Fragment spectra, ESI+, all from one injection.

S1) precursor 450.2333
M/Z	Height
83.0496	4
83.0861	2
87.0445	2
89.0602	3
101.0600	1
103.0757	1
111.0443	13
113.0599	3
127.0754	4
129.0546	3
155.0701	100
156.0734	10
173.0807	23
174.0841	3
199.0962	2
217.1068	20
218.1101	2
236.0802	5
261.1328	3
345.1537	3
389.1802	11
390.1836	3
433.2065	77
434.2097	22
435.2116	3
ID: Likely 1,4,7,14,17,20-hexaoxacyclohexacosane-8,13,21,26-tetrone, O=C1CCCCC(=O)OCCOCCOC(=O)CCCCC(=O)OCCOCCO1 (C20H32O10, [M+NH4]+). Likely class: Carboxylic acids and derivatives. Observed at 4.6 min.
Peaks:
433.2065 = C20H33O10+ loss of NH3
389.1802 = C18H29O9+ loss of C2H7NO
217.1068 = C10H17O5+
173.0807 = C8H13O4+
111.0443 = C6H7O2+
83.0496 = C5H7O+
Candidates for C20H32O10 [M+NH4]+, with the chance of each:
1,4,7,14,17,20-hexaoxacyclohexacosane-8,13,21,26-tetrone, O=C1CCCCC(=O)OCCOCCOC(=O)CCCCC(=O)OCCOCCO1, p=74%
other, p=26%

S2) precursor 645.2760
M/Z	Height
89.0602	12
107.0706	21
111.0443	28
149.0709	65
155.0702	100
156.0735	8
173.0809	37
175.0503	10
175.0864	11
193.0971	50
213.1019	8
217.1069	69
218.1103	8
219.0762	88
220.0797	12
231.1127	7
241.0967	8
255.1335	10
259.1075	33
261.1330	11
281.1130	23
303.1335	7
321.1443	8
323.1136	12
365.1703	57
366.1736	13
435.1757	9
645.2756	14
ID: Fragments with one fitting formula: 107.0706 C4H11O3+, 89.0602 C4H9O2+. Observed at 4.6 min.

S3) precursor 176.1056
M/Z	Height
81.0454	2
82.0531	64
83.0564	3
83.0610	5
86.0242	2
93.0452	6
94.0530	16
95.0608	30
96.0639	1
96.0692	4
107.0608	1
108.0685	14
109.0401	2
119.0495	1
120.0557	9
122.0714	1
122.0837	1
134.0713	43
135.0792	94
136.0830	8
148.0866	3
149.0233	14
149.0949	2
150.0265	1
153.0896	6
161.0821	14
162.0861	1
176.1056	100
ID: Unknown. Observed at 4.7 min.

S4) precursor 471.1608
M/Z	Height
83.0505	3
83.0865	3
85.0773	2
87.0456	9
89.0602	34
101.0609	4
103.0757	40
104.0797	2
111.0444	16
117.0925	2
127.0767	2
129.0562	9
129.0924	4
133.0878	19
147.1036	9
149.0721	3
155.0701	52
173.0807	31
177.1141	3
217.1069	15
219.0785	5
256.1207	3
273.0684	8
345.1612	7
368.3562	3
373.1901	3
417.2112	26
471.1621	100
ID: Likely formula C20H32O10 ([M+K]+, ion C20H32KO10+). This ion alone may not settle the call. Observed at 4.7 min.
Peaks:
471.1621 = precursor
373.1901 = C18H29O8+ loss of C2H3KO2
219.0785 = C11H16KO2+
217.1069 = C10H17O5+
177.1141 = C8H17O4+
173.0807 = C8H13O4+
149.0721 = C8H14K+
147.1036 = C7H15O3+
129.0924 = C7H13O2+
129.0562 = C6H9O3+
127.0767 = C7H11O2+
117.0925 = C6H13O2+
111.0444 = C6H7O2+
103.0757 = C5H11O2+
101.0609 = C5H9O2+
89.0602 = C4H9O2+
87.0456 = C4H7O2+
83.0865 = C6H11+
83.0505 = C5H7O+

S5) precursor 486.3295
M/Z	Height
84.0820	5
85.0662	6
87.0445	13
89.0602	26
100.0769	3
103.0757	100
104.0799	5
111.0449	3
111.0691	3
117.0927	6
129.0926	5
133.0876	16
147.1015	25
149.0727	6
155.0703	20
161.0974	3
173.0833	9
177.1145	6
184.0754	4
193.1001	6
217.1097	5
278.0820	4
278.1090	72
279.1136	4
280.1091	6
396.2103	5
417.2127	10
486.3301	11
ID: Tentatively C=CCOCCOCCOCCOCCOCCOCCOCCOCCOCCOC (C22H44O10, [M+NH4]+). A better scan would help confirm this. Observed at 4.6 min.
Peaks:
486.3301 = precursor
193.1001 = C15H13+
184.0754 = C12H10NO+
177.1145 = C8H17O4+
147.1015 = C7H15O3+
129.0926 = C7H13O2+
117.0927 = C6H13O2+
103.0757 = C5H11O2+
89.0602 = C4H9O2+
87.0445 = C4H7O2+
85.0662 = C5H9O+
Candidates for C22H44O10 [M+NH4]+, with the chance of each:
C=CCOCCOCCOCCOCCOCCOCCOCCOCCOCCOC, p=56%
other, p=44%

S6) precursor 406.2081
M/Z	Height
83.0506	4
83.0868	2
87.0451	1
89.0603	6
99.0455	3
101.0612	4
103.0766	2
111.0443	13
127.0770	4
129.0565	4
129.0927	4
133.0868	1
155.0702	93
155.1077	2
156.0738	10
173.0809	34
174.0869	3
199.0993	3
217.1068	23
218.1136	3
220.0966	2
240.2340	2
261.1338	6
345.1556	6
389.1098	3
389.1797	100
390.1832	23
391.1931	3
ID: [M+NH4]+ of C18H28O9; a weak lead is 1,4,7,14,17-pentaoxacyclotricosane-8,13,18,23-tetrone, O=C1CCCCC(=O)OCCOC(=O)CCCCC(=O)OCCOCCO1 or something close to it. Observed at 4.7 min.
Peaks:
389.1797 = C18H29O9+ loss of NH3
345.1556 = C16H25O8+ loss of C2H7NO
261.1338 = C12H21O6+ loss of C6H11NO3
217.1068 = C10H17O5+ loss of C8H15NO4
173.0809 = C8H13O4+
129.0927 = C7H13O2+
129.0565 = C6H9O3+
111.0443 = C6H7O2+
101.0612 = C5H9O2+
89.0603 = C4H9O2+
Candidates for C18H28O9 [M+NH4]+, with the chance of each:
1,4,7,14,17-pentaoxacyclotricosane-8,13,18,23-tetrone, O=C1CCCCC(=O)OCCOC(=O)CCCCC(=O)OCCOCCO1, p=36%
other, p=64%

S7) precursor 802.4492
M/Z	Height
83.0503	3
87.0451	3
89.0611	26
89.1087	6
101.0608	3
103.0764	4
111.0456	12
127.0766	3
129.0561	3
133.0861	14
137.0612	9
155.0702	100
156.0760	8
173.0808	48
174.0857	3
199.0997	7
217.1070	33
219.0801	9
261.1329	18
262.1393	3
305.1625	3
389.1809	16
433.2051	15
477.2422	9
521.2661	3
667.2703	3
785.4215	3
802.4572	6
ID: Best ion formula, uncertain: C36H68NO18+. Observed at 4.7 min.
Peaks:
389.1809 = C18H29O9+
261.1329 = C12H21O6+
219.0801 = C16H11O+
217.1070 = C10H17O5+
173.0808 = C8H13O4+
137.0612 = C8H9O2+
111.0456 = C6H7O2+
103.0764 = C5H11O2+
89.0611 = C4H9O2+

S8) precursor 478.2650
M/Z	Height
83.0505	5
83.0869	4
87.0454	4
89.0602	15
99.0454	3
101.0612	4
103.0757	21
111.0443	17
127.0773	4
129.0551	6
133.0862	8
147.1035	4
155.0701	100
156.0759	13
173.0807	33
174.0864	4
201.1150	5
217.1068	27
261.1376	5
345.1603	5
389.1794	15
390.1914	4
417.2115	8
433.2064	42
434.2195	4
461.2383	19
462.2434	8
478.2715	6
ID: Likely formula C22H36O10 ([M+NH4]+, ion C22H40NO10+). A better scan would help confirm this. Observed at 4.7 min.
Peaks:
478.2715 = precursor
461.2383 = C22H37O10+ loss of NH3
433.2064 = C20H33O10+ loss of C2H7N
417.2115 = C20H33O9+ loss of C2H7NO
389.1794 = C18H29O9+ loss of C4H11NO
217.1068 = C10H17O5+
173.0807 = C8H13O4+
147.1035 = C7H15O3+
129.0551 = C6H9O3+
127.0773 = C7H11O2+
111.0443 = C6H7O2+
103.0757 = C5H11O2+
101.0612 = C5H9O2+
89.0602 = C4H9O2+
83.0869 = C6H11+
83.0505 = C5H7O+

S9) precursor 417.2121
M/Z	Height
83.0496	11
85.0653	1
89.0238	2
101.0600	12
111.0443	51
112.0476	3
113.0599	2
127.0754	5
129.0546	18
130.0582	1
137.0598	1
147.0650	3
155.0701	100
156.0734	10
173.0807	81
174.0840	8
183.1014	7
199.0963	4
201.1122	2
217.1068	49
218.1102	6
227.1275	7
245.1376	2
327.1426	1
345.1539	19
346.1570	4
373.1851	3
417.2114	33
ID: Likely formula C20H32O9 ([M+H]+, ion C20H33O9+). Observed at 4.6 min.
Peaks:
417.2114 = precursor
345.1539 = C16H25O8+ loss of C4H8O
227.1275 = C12H19O4+ loss of C8H14O5
217.1068 = C10H17O5+
183.1014 = C10H15O3+
173.0807 = C8H13O4+
129.0546 = C6H9O3+
127.0754 = C7H11O2+
111.0443 = C6H7O2+
101.0600 = C5H9O2+
83.0496 = C5H7O+
Candidates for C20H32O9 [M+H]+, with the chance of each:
O=C1CCCCC(=O)OCCOCCOC(=O)CCCCC(=O)OCCCCO1 (in silico), p=12%
CC1CCOC(=O)CCCCC(=O)OCCOCCOC(=O)CCCCC(=O)O1 (in silico), p=3%
other, p=85%

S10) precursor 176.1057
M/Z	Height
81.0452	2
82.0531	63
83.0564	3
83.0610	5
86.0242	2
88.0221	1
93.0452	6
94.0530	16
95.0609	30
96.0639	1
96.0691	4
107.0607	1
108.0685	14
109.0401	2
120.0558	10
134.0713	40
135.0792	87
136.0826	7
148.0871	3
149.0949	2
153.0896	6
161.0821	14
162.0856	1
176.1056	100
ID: No annotation. Observed at 4.6 min.

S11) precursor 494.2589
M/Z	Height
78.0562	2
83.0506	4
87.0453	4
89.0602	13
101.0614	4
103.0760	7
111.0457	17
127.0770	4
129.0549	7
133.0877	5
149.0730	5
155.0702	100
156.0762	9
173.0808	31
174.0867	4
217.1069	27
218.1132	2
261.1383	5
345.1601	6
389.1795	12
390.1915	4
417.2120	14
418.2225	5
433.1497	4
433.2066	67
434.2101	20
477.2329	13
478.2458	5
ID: Likely formula C22H36O11 ([M+NH4]+, ion C22H40NO11+). Likely class: Carboxylic acids and derivatives. Observed at 4.7 min.
Peaks:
477.2329 = C22H37O11+ loss of NH3
433.2066 = C20H33O10+ loss of C2H7NO
417.2120 = C20H33O9+ loss of C2H7NO2
389.1795 = C18H29O9+ loss of C4H11NO2
217.1069 = C10H17O5+
173.0808 = C8H13O4+
129.0549 = C6H9O3+
111.0457 = C6H7O2+
103.0760 = C5H11O2+
89.0602 = C4H9O2+
Candidates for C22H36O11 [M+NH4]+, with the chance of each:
O=C1CCCCC(=O)OCCOCCOC(=O)CCCCC(=O)OCCOCCOCCO1 (in silico), p=9%
O=C1CCCCC(=O)OCCOC(=O)CCCCC(=O)OCCOCCOCCOCCO1 (in silico), p=3%
other, p=88%

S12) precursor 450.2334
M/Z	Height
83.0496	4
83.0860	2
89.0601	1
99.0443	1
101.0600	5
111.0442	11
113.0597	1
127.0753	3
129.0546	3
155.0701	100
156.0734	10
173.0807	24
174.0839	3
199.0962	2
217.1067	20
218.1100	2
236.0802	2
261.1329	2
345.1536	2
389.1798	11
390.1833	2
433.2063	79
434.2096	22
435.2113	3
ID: Likely 1,4,7,14,17,20-hexaoxacyclohexacosane-8,13,21,26-tetrone, O=C1CCCCC(=O)OCCOCCOC(=O)CCCCC(=O)OCCOCCO1 (C20H32O10, [M+NH4]+). Observed at 4.8 min.
Peaks:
433.2063 = C20H33O10+ loss of NH3
389.1798 = C18H29O9+ loss of C2H7NO
217.1067 = C10H17O5+
173.0807 = C8H13O4+
111.0442 = C6H7O2+
101.0600 = C5H9O2+
83.0496 = C5H7O+
Candidates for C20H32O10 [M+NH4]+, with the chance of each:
1,4,7,14,17,20-hexaoxacyclohexacosane-8,13,21,26-tetrone, O=C1CCCCC(=O)OCCOCCOC(=O)CCCCC(=O)OCCOCCO1, p=74%
other, p=26%

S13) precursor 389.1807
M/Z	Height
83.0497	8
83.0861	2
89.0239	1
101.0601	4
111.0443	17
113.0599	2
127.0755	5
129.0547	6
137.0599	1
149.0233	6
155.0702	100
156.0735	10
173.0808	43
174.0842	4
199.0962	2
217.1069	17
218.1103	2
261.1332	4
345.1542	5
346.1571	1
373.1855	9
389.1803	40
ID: Best ion formula, uncertain: C18H29O9+. May be an in-source fragment. Observed at 4.6 min.
Peaks:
389.1803 = precursor
345.1542 = C16H25O8+ loss of C2H4O
261.1332 = C12H21O6+ loss of C6H8O3
217.1069 = C10H17O5+ loss of C8H12O4
173.0808 = C8H13O4+
149.0233 = C8H5O3+
129.0547 = C6H9O3+
127.0755 = C7H11O2+
111.0443 = C6H7O2+
83.0497 = C5H7O+

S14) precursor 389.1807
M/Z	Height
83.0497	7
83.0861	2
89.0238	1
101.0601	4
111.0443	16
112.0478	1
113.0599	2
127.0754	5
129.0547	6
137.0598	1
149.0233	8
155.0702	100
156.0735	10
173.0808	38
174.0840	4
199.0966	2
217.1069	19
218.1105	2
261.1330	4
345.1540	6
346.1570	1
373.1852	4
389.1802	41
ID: Tentatively 1,4,7,14,17-pentaoxacyclotricosane-8,13,18,23-tetrone, O=C1CCCCC(=O)OCCOC(=O)CCCCC(=O)OCCOCCO1 (C18H28O9, [M+H]+). Observed at 4.7 min.
Peaks:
389.1802 = precursor
345.1540 = C16H25O8+ loss of C2H4O
261.1330 = C12H21O6+ loss of C6H8O3
217.1069 = C10H17O5+ loss of C8H12O4
173.0808 = C8H13O4+
149.0233 = C8H5O3+
129.0547 = C6H9O3+
127.0754 = C7H11O2+
111.0443 = C6H7O2+
83.0497 = C5H7O+
Candidates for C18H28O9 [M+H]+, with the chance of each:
1,4,7,14,17-pentaoxacyclotricosane-8,13,18,23-tetrone, O=C1CCCCC(=O)OCCOC(=O)CCCCC(=O)OCCOCCO1, p=65%
other, p=35%

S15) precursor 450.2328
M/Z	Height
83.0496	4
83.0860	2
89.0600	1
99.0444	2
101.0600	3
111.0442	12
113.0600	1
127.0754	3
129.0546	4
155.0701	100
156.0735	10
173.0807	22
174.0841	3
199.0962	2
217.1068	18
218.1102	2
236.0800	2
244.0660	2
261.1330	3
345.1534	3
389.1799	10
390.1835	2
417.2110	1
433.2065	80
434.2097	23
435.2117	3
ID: Likely 1,4,7,14,17,20-hexaoxacyclohexacosane-8,13,21,26-tetrone, O=C1CCCCC(=O)OCCOCCOC(=O)CCCCC(=O)OCCOCCO1 (C20H32O10, [M+NH4]+). Likely class: Carboxylic acids and derivatives. Observed at 4.7 min.
Peaks:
433.2065 = C20H33O10+ loss of NH3
389.1799 = C18H29O9+ loss of C2H7NO
217.1068 = C10H17O5+
173.0807 = C8H13O4+
111.0442 = C6H7O2+
Candidates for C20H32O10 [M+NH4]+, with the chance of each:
1,4,7,14,17,20-hexaoxacyclohexacosane-8,13,21,26-tetrone, O=C1CCCCC(=O)OCCOCCOC(=O)CCCCC(=O)OCCOCCO1, p=74%
other, p=26%

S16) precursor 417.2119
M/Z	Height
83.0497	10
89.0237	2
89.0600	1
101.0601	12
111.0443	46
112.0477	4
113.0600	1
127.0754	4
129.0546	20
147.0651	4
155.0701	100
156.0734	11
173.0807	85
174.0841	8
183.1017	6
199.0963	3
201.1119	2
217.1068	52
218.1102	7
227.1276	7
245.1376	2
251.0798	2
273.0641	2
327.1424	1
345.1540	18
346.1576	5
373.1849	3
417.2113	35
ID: Likely formula C20H32O9 ([M+H]+, ion C20H33O9+). Observed at 4.7 min.
Peaks:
417.2113 = precursor
345.1540 = C16H25O8+ loss of C4H8O
227.1276 = C12H19O4+ loss of C8H14O5
217.1068 = C10H17O5+
183.1017 = C10H15O3+
173.0807 = C8H13O4+
129.0546 = C6H9O3+
127.0754 = C7H11O2+
111.0443 = C6H7O2+
101.0601 = C5H9O2+
83.0497 = C5H7O+
Candidates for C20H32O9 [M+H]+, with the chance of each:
O=C1CCCCC(=O)OCCOCCOC(=O)CCCCC(=O)OCCCCO1 (in silico), p=12%
CC1CCOC(=O)CCCCC(=O)OCCOCCOC(=O)CCCCC(=O)O1 (in silico), p=3%
other, p=85%

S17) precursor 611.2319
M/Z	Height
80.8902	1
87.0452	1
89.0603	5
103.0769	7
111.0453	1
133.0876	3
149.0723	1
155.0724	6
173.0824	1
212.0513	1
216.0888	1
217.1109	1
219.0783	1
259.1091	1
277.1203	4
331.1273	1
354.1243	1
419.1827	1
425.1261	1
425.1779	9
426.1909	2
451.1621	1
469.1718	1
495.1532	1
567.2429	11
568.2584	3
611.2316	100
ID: Precursor loses CO2 to 567.2429. Fragments with one fitting formula: 103.0769 C5H11O2+, 89.0603 C4H9O2+, 87.0452 C4H7O2+. Commonly read as 89.0603 (polyethylene glycol unit), though other structures fit. Observed at 4.6 min.

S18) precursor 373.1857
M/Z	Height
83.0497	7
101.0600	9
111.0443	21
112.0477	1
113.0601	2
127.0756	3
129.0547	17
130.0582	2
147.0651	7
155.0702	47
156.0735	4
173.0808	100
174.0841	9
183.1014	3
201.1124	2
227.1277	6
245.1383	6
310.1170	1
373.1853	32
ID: Likely formula C18H28O8 ([M+H]+, ion C18H29O8+). Observed at 4.7 min.
Peaks:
373.1853 = precursor
245.1383 = C12H21O5+ loss of C6H8O3
227.1277 = C12H19O4+ loss of C6H10O4
173.0808 = C8H13O4+
147.0651 = C6H11O4+
129.0547 = C6H9O3+
111.0443 = C6H7O2+
101.0600 = C5H9O2+
83.0497 = C5H7O+
Candidates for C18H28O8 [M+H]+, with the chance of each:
O=C1CCCCC(=O)OCCOC(=O)CCCCC(=O)OCCCCO1 (in silico), p=12%
O=C1CCCCC(=O)OCCCCOC(=O)CCC(=O)OCCCCO1 (in silico), p=3%
other, p=85%

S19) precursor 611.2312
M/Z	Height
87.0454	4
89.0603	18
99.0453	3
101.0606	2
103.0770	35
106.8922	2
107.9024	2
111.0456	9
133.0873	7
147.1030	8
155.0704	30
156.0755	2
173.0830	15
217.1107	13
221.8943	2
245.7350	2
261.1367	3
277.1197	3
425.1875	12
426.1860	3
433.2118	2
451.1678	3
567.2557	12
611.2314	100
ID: Fragments with one fitting formula: 111.0456 C6H7O2+, 103.0770 C5H11O2+, 89.0603 C4H9O2+, 87.0454 C4H7O2+. Commonly read as 89.0603 (polyethylene glycol unit), though other structures fit. Observed at 4.8 min.

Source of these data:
Sample origin: Homo sapiens
Mass spectrometer: Q Exactive
Preparation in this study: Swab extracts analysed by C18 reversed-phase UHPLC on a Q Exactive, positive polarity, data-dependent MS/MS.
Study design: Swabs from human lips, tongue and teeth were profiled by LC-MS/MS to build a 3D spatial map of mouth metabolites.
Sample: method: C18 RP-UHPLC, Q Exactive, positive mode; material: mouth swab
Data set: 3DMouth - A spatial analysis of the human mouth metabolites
